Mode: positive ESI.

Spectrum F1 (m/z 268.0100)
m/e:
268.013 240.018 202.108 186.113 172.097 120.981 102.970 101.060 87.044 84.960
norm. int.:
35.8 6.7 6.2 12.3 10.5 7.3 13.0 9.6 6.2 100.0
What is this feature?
Not annotated. Retention 2.5 min.

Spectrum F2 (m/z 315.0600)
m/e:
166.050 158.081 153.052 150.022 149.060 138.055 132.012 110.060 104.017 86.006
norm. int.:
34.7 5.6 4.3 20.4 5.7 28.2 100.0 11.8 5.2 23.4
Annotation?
Fragments with one fitting formula: 158.081 C7H12NO3+, 138.055 C7H8NO2+, 110.060 C6H8NO+. Retention 0.6 min.

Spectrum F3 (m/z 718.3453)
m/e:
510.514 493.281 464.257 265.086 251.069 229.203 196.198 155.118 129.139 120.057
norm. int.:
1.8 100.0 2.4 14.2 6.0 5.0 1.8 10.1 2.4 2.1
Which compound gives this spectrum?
Fragments with one fitting formula: 155.118 C8H15N2O+. Ranked ion formulas (unconfirmed): C39H52N5O4S2+ 0.16. Retention 2.1 min.

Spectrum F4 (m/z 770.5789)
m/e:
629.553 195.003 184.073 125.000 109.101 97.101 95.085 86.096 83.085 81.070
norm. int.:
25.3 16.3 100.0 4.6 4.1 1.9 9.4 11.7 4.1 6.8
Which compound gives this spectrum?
Fragments with one fitting formula: 95.085 C7H11+, 86.096 C5H12N+, 81.070 C6H9+. Retention 5.6 min.

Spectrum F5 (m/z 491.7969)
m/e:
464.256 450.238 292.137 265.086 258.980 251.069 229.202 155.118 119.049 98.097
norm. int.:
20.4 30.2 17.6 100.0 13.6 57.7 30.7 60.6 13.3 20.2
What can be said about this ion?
Fragments with one fitting formula: 155.118 C8H15N2O+, 98.097 C6H12N+. Retention 2.5 min.

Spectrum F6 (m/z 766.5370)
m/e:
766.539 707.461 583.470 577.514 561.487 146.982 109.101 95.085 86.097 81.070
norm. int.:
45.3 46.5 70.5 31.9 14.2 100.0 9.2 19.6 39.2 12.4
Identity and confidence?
Losses from the precursor: C3H9N to 707.461. Ion formula probably C41H78NNaO8P+. Retention 5.6 min.

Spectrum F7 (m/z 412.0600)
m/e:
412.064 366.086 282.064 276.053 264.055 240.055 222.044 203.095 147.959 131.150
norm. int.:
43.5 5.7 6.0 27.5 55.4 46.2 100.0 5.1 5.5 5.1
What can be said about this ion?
Ranked ion formulas (unconfirmed): C19H14N3O6S+ 0.62. If right, neutral C19H13N3O6S, [M+H]+. Retention 0.6 min.

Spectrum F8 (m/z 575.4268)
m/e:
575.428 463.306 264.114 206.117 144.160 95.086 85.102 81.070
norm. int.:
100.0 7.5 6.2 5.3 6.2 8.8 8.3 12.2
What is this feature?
Ion formula probably C33H60NaO6+. This ion alone may not settle the call. Estimated probability 0.68. Retention 6.9 min.

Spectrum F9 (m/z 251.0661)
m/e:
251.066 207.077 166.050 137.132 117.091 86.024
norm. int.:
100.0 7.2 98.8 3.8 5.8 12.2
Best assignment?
Ion formula probably C11H11N2O5+. Possibly formed in the source. Estimated probability 0.53. Retention 0.6 min.

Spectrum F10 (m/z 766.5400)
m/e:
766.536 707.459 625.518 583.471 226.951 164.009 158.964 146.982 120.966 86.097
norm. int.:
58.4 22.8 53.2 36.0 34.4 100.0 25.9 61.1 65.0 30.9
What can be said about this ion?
Ion formula probably C43H77NO8P+. Retention 7.7 min.

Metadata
Sample origin: Zea mays, Bacillus subtilis
Mass spectrometer: Q-Exactive
Preparation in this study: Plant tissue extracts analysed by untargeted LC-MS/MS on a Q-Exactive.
Material: root
Time: time point T4
Project: Corn Time Laps II
Keywords: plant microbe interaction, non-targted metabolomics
